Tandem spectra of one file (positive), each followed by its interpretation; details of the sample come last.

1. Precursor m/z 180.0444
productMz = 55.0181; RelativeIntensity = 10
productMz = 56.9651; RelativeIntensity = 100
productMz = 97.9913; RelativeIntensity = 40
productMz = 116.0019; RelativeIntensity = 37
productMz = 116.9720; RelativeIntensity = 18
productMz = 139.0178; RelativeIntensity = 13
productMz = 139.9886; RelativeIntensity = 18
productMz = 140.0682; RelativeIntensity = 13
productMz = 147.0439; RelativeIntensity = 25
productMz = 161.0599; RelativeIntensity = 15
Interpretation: By mass alone: 55.0181 C3H3O+. RT 5.5 min.

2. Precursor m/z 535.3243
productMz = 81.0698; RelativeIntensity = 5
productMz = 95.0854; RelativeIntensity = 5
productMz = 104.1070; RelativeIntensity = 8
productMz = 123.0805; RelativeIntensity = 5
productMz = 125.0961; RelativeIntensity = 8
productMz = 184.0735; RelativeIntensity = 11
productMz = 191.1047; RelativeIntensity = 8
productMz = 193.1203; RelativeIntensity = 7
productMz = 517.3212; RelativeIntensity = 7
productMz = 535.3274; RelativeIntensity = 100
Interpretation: By mass alone: 125.0961 C8H13O+, 123.0805 C8H11O+, 104.1070 C5H14NO+, 95.0854 C7H11+, 81.0698 C6H9+. RT 5.5 min.

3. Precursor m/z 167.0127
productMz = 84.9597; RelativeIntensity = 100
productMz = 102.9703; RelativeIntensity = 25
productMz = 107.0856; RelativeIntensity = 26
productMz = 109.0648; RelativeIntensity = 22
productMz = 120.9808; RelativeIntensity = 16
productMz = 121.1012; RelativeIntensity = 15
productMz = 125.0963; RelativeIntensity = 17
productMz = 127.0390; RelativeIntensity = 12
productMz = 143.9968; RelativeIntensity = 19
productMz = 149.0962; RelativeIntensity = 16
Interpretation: Likely calcium adduct ion: CaC5H7N2O2+. A better scan would help confirm this. Estimated probability 0.87. RT 5.6 min.

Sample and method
Source given for the study: built environment
MS platform: Q Exactive
Study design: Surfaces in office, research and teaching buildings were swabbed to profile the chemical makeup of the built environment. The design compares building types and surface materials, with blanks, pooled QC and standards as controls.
Run details: extract: 50% ethanol; material: wood surface swab; setting: research building; method: C18 positive ESI Q Exactive Plus; surface location: dining_area_table
Project: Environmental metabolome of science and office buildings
